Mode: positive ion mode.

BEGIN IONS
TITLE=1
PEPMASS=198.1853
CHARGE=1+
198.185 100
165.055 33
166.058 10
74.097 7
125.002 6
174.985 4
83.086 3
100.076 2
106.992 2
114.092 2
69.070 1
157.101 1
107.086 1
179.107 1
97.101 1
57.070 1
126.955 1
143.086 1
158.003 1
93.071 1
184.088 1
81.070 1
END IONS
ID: Low-mass fragments fit 114.092 C6H12NO+, 100.076 C5H10NO+, 83.086 C6H11+, 74.097 C4H12N+. RT = 3.9 min

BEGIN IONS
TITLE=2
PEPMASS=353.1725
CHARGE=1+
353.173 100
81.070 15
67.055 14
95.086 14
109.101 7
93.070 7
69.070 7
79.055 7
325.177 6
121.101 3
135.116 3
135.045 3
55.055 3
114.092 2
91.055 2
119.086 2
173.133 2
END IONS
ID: Low-mass fragments fit 173.133 C13H17+, 119.086 C9H11+, 114.092 C6H12NO+, 109.101 C8H13+, 95.086 C7H11+, 93.070 C7H9+, 91.055 C7H7+, 81.070 C6H9+, 79.055 C6H7+, 69.070 C5H9+, 67.055 C5H7+, 55.055 C4H7+. RT = 3.9 min

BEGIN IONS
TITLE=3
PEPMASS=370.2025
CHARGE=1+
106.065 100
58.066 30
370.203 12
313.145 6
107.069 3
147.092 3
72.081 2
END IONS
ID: Low-mass fragments fit 106.065 C7H8N+, 58.066 C3H8N+. RT = 3.9 min

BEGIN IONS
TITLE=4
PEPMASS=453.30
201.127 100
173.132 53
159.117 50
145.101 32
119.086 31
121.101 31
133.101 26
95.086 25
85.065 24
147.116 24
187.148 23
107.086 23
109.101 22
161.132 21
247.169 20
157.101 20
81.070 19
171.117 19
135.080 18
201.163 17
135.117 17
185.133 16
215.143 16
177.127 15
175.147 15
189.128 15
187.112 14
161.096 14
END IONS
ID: Low-mass fragments fit 173.132 C13H17+, 171.117 C13H15+, 161.132 C12H17+, 159.117 C12H15+, 157.101 C12H13+, 145.101 C11H13+, 119.086 C9H11+, 109.101 C8H13+, 107.086 C8H11+, 95.086 C7H11+, 85.065 C5H9O+, 81.070 C6H9+. RT = 3.9 min

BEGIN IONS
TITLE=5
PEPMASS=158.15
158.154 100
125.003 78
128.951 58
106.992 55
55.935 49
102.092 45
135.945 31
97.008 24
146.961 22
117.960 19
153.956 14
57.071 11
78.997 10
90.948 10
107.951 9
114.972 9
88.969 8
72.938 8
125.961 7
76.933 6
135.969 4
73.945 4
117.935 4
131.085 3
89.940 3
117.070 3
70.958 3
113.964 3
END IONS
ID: No annotation. RT = 3.9 min

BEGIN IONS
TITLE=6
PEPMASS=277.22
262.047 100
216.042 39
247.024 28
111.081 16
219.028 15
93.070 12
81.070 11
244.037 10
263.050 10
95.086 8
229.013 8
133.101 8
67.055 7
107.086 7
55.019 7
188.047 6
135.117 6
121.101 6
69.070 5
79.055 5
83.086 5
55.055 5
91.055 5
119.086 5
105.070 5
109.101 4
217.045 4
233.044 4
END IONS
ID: Low-mass fragments fit 69.070 C5H9+, 67.055 C5H7+, 55.055 C4H7+, 55.019 C3H3O+. RT = 3.9 min

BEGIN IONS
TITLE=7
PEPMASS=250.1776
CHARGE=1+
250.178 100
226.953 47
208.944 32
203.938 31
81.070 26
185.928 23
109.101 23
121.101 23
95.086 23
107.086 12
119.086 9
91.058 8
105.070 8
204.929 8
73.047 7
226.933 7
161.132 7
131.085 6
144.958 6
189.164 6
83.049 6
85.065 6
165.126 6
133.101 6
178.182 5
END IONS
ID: Low-mass fragments fit 109.101 C8H13+, 95.086 C7H11+, 85.065 C5H9O+, 83.049 C5H7O+, 81.070 C6H9+. RT = 3.9 min

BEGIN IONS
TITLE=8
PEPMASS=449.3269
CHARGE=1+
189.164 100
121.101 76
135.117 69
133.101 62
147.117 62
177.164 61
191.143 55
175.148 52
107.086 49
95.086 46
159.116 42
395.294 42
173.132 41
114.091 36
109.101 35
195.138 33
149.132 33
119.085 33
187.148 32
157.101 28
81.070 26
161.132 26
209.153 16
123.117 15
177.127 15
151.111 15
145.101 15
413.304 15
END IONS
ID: Low-mass fragments fit 161.132 C12H17+, 159.116 C12H15+, 157.101 C12H13+, 145.101 C11H13+, 119.085 C9H11+, 114.091 C6H12NO+, 109.101 C8H13+, 107.086 C8H11+, 95.086 C7H11+, 81.070 C6H9+. RT = 3.9 min

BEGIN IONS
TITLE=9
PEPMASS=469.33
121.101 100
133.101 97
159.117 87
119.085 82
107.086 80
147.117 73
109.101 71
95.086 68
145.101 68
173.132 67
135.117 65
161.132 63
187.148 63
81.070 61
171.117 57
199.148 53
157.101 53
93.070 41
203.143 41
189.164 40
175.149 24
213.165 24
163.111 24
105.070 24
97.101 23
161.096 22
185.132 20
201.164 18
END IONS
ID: Low-mass fragments fit 173.132 C13H17+, 171.117 C13H15+, 161.132 C12H17+, 159.117 C12H15+, 157.101 C12H13+, 145.101 C11H13+, 119.085 C9H11+, 109.101 C8H13+, 107.086 C8H11+, 105.070 C8H9+, 97.101 C7H13+, 95.086 C7H11+, 93.070 C7H9+, 81.070 C6H9+. RT = 3.9 min

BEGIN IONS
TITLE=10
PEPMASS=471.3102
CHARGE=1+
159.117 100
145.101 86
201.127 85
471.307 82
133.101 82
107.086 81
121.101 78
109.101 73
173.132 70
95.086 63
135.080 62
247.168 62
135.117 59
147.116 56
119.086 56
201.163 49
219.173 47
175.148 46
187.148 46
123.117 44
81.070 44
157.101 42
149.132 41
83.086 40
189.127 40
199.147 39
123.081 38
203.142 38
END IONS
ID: Low-mass fragments fit 173.132 C13H17+, 159.117 C12H15+, 157.101 C12H13+, 145.101 C11H13+, 123.081 C8H11O+, 119.086 C9H11+, 109.101 C8H13+, 107.086 C8H11+, 95.086 C7H11+, 83.086 C6H11+, 81.070 C6H9+. RT = 3.9 min

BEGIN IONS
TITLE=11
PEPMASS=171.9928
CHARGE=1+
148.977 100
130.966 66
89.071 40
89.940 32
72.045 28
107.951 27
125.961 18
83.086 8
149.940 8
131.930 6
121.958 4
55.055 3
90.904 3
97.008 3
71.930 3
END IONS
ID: Reads as inorganic or metal-containing ion. RT = 3.9 min

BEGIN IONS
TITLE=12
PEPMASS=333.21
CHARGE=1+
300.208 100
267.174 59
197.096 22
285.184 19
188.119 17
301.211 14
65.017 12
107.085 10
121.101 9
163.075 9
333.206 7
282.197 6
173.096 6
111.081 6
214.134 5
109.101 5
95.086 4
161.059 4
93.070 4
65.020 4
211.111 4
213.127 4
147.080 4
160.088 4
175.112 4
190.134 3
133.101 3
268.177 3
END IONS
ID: Likely calcium adduct ion: CaC16H36NOCl+. RT = 3.9 min

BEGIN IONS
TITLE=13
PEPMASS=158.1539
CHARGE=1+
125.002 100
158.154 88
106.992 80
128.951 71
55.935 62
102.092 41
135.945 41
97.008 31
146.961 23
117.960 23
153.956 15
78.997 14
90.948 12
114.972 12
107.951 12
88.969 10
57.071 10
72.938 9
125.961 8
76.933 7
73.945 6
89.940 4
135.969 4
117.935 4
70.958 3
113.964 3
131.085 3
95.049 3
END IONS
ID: Low-mass fragments fit 102.092 C5H12NO+, 57.071 C4H9+. RT = 3.9 min

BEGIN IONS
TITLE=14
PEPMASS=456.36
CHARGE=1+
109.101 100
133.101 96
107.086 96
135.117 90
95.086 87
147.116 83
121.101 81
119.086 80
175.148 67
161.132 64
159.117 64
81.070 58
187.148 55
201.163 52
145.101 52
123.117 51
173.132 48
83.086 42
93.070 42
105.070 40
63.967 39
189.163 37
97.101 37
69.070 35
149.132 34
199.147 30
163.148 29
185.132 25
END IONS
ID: Low-mass fragments fit 173.132 C13H17+, 163.148 C12H19+, 161.132 C12H17+, 159.117 C12H15+, 119.086 C9H11+, 109.101 C8H13+, 107.086 C8H11+, 105.070 C8H9+, 97.101 C7H13+, 95.086 C7H11+, 93.070 C7H9+, 83.086 C6H11+, 81.070 C6H9+, 69.070 C5H9+. RT = 4.0 min

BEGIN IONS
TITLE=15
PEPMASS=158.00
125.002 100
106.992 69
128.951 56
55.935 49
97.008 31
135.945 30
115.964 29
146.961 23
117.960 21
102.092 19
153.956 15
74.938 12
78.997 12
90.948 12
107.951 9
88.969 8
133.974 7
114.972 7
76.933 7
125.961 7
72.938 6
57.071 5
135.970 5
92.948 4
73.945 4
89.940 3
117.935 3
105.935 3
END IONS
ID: Reads as inorganic or metal-containing ion. RT = 4.0 min

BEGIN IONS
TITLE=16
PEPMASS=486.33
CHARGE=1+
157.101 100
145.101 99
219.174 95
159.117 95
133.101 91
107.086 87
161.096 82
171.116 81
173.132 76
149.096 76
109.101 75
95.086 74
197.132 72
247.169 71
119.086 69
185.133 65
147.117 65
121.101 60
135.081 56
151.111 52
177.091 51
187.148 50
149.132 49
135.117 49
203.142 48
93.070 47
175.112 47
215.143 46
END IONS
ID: Tentative composition C30H45O5+. What was isolated is the M+1 isotope of that ion. RT = 4.0 min

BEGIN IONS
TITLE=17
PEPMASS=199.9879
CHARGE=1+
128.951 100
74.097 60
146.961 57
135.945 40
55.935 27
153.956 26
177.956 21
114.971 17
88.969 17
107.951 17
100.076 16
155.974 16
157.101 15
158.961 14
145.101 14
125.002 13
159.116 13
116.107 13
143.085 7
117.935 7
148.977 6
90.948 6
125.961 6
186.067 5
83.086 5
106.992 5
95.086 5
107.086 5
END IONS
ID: Likely iron adduct ion: FeC5H8N2O3+. RT = 4.0 min

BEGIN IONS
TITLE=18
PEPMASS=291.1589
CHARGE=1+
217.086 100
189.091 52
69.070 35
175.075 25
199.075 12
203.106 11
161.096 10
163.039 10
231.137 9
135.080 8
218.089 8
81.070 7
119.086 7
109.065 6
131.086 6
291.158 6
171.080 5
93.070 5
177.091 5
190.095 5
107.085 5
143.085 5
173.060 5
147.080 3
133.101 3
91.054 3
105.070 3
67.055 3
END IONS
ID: Low-mass fragments fit 143.085 C11H11+, 135.080 C9H11O+, 131.086 C10H11+, 119.086 C9H11+, 109.065 C7H9O+, 107.085 C8H11+, 93.070 C7H9+, 81.070 C6H9+, 69.070 C5H9+. RT = 4.0 min

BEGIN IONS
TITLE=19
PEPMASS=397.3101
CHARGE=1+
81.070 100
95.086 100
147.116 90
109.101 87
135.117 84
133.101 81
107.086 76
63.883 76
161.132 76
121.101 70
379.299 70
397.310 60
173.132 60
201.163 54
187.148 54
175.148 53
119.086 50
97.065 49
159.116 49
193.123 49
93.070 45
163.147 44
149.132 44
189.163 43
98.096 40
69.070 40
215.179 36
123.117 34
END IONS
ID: Low-mass fragments fit 173.132 C13H17+, 161.132 C12H17+, 119.086 C9H11+, 109.101 C8H13+, 107.086 C8H11+, 98.096 C6H12N+, 97.065 C6H9O+, 95.086 C7H11+, 93.070 C7H9+, 81.070 C6H9+, 69.070 C5H9+. RT = 4.0 min

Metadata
Organism: Euphorbiaceae
Acquired on: Q-Exactive Plus
Preparation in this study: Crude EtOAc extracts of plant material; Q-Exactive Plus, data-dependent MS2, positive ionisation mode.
This injection: method: Q-Exactive Plus, ddMS2, positive mode; material: plant crude extract; setting: New Caledonia; extract: ethyl acetate
Study: New Caledonian Euphorbiaceae part1
